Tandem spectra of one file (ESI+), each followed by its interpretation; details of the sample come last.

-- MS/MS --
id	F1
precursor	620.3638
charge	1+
57.0703:35 (C4H9+)
73.0652:9 (C4H9O+)
85.0649:100 (C5H9O+)
91.8665:11
103.0753:8 (C5H11O2+)
145.1222:7 (C8H17O2+)
157.1225:21 (C9H17O2+)
159.9968:4
175.1333:6 (C9H19O3+)
185.1168:33 (C10H17O3+)
285.1694:14 (C15H25O5+)
301.1665:6
462.0608:4
Assignment: Likely formula C30H50O12 ([M+NH4]+, ion C30H54NO12+). (p = 0.71). tR 8.1 min.

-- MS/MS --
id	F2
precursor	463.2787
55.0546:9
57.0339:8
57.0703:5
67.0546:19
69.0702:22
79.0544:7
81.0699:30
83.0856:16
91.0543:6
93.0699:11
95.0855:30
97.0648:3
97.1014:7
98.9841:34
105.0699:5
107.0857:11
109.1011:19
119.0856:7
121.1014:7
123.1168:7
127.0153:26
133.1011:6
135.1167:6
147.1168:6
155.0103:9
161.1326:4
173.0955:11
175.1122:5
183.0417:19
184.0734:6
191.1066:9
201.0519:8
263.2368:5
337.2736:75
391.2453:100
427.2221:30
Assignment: Small ions: 119.0856 C9H11+, 109.1011 C8H13+, 107.0857 C8H11+, 105.0699 C8H9+, 97.1014 C7H13+, 95.0855 C7H11+, 93.0699 C7H9+, 91.0543 C7H7+, 83.0856 C6H11+, 81.0699 C6H9+, 79.0544 C6H7+, 69.0702 C5H9+, 67.0546 C5H7+, 57.0339 C3H5O+, 55.0546 C4H7+. tR 6.8 min.

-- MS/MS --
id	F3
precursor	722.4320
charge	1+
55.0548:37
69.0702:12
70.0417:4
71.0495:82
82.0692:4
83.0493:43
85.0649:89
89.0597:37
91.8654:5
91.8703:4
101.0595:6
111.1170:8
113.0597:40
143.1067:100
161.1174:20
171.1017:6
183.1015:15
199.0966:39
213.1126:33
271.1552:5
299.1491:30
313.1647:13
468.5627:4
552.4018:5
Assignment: Formula candidates: C35H64NO14+ (score 0.63, explains 89%). If right, neutral C35H60O14, [M+NH4]+. Assuming C35H64NO14+: assigned ions: 313.1647 C16H25O6+, 299.1491 C15H23O6+, 213.1126 C11H17O4+, 199.0966 C10H15O4+, 183.1015 C10H15O3+, 171.1017 C9H15O3+, 161.1174 C8H17O3+, 143.1067 C8H15O2+, 113.0597 C6H9O2+, 111.1170 C8H15+, 101.0595 C5H9O2+, 89.0597 C4H9O2+, 85.0649 C5H9O+, 83.0493 C5H7O+, 71.0495 C4H7O+, 69.0702 C5H9+, 55.0548 C4H7+. tR 8.8 min.

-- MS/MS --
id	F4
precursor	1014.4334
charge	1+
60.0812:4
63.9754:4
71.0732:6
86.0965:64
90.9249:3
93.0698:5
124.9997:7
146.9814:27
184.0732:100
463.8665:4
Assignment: Small ions: 93.0698 C7H9+, 86.0965 C5H12N+. tR 6.7 min.

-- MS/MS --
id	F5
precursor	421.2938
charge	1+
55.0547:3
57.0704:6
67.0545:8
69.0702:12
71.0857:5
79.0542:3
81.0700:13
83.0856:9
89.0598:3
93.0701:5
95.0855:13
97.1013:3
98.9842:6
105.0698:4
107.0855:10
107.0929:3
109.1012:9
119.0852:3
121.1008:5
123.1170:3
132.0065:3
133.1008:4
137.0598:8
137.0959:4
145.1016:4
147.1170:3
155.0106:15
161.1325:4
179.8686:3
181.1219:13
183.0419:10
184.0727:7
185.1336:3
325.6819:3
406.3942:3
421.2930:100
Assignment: Small ions: 161.1325 C12H17+, 137.0959 C9H13O+, 137.0598 C8H9O2+, 119.0852 C9H11+, 109.1012 C8H13+, 107.0855 C8H11+, 105.0698 C8H9+, 97.1013 C7H13+, 95.0855 C7H11+, 93.0701 C7H9+, 89.0598 C4H9O2+, 83.0856 C6H11+, 81.0700 C6H9+, 79.0542 C6H7+, 71.0857 C5H11+, 69.0702 C5H9+, 67.0545 C5H7+, 55.0547 C4H7+. Often a marker: 89.0598 (polyethylene glycol unit); isomers are possible. tR 7.2 min.

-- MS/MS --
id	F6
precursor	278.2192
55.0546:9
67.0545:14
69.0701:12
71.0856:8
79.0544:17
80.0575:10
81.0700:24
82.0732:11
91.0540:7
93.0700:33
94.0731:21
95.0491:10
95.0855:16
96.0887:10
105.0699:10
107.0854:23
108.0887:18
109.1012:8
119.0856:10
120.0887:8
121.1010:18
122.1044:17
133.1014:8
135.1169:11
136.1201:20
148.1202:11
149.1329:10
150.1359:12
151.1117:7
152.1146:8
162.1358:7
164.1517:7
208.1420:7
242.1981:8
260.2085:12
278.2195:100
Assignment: Ion formula C18H29O2+; adduct and structure open. What was isolated is the M+1 isotope of that ion. (p = 0.98). tR 6.8 min.

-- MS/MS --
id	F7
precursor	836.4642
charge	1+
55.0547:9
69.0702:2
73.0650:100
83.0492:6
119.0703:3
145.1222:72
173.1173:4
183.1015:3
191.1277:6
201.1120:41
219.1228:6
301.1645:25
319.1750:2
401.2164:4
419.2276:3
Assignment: Small ions: 145.1222 C8H17O2+, 83.0492 C5H7O+, 73.0650 C4H9O+, 55.0547 C4H7+. tR 8.2 min.

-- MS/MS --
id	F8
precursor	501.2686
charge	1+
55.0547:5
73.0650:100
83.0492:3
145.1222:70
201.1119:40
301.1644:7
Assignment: Formula candidates: C25H41O10+ (score 0.81, explains 100%). Assuming C25H41O10+: fragments: 301.1644 C15H25O6+, 201.1119 C10H17O4+, 145.1222 C8H17O2+, 73.0650 C4H9O+, 55.0547 C4H7+. tR 7.8 min.

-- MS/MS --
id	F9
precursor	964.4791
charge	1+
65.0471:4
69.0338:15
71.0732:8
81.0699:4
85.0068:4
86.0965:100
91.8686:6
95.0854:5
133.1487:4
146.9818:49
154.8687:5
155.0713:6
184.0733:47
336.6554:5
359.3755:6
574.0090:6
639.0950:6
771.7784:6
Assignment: Small ions: 86.0965 C5H12N+, 69.0338 C4H5O+. tR 7.5 min.

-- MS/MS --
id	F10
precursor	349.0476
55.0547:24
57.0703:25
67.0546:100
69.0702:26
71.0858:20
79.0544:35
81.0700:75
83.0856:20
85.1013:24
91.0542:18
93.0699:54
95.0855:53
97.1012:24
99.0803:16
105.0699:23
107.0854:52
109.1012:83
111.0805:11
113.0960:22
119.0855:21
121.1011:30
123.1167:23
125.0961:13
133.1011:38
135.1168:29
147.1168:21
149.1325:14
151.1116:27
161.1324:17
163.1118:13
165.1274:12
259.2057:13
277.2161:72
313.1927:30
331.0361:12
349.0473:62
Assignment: Neutral losses: H2O to 331.0361. Small ions: 125.0961 C8H13O+, 119.0855 C9H11+, 113.0960 C7H13O+, 111.0805 C7H11O+, 109.1012 C8H13+, 107.0854 C8H11+, 105.0699 C8H9+, 99.0803 C6H11O+, 97.1012 C7H13+, 95.0855 C7H11+, 93.0699 C7H9+, 91.0542 C7H7+, 85.1013 C6H13+, 83.0856 C6H11+, 81.0700 C6H9+, 79.0544 C6H7+, 71.0858 C5H11+, 69.0702 C5H9+, 67.0546 C5H7+, 57.0703 C4H9+, 55.0547 C4H7+. Often a marker: 91.0542 (benzyl or tropylium); isomers are possible. Formula candidates: C18H18ClOS2+ (score 0.49, explains 89%). tR 7.0 min.

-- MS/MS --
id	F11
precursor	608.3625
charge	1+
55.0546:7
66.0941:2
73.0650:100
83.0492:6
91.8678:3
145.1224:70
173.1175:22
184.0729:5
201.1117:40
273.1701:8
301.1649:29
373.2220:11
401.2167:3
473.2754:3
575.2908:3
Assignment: Small ions: 173.1175 C9H17O3+, 145.1224 C8H17O2+, 83.0492 C5H7O+, 73.0650 C4H9O+, 55.0546 C4H7+. tR 7.1 min.

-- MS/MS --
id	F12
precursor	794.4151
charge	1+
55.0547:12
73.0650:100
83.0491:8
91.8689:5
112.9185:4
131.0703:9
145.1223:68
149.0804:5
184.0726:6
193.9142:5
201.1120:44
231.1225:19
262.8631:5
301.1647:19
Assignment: Small ions: 145.1223 C8H17O2+, 131.0703 C6H11O3+, 83.0491 C5H7O+, 73.0650 C4H9O+, 55.0547 C4H7+. tR 7.8 min.

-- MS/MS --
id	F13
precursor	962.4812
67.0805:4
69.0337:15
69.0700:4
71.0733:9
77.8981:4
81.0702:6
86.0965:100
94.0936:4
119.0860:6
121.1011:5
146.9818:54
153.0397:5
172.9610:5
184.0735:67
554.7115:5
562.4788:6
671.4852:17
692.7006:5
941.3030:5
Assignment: Small ions: 119.0860 C9H11+, 86.0965 C5H12N+, 81.0702 C6H9+, 69.0337 C4H5O+. tR 7.5 min.

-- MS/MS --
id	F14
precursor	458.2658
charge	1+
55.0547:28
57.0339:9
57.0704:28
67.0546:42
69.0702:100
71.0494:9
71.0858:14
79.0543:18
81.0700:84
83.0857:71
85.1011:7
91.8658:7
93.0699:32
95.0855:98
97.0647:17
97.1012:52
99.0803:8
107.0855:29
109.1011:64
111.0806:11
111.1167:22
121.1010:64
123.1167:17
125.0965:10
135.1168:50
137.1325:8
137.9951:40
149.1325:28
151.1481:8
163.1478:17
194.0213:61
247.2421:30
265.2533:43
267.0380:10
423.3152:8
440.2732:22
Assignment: Small ions: 163.1478 C12H19+, 151.1481 C11H19+, 149.1325 C11H17+, 137.1325 C10H17+, 125.0965 C8H13O+, 111.1167 C8H15+, 111.0806 C7H11O+, 109.1011 C8H13+, 107.0855 C8H11+, 99.0803 C6H11O+, 97.1012 C7H13+, 97.0647 C6H9O+, 95.0855 C7H11+, 93.0699 C7H9+, 85.1011 C6H13+, 83.0857 C6H11+, 81.0700 C6H9+, 79.0543 C6H7+, 71.0858 C5H11+, 71.0494 C4H7O+, 69.0702 C5H9+, 67.0546 C5H7+, 57.0704 C4H9+, 57.0339 C3H5O+, 55.0547 C4H7+. Formula candidates: C23H41NO6P+ (score 0.44, explains 97%). tR 7.1 min.

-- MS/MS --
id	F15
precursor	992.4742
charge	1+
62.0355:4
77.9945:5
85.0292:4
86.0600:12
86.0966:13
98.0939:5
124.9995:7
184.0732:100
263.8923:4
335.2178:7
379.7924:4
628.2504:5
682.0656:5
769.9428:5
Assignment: Small ions: 86.0966 C5H12N+, 86.0600 C4H8NO+. tR 7.0 min.

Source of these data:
Source given for the study: environmental samples
Mass spectrometer: Q Exactive
Method: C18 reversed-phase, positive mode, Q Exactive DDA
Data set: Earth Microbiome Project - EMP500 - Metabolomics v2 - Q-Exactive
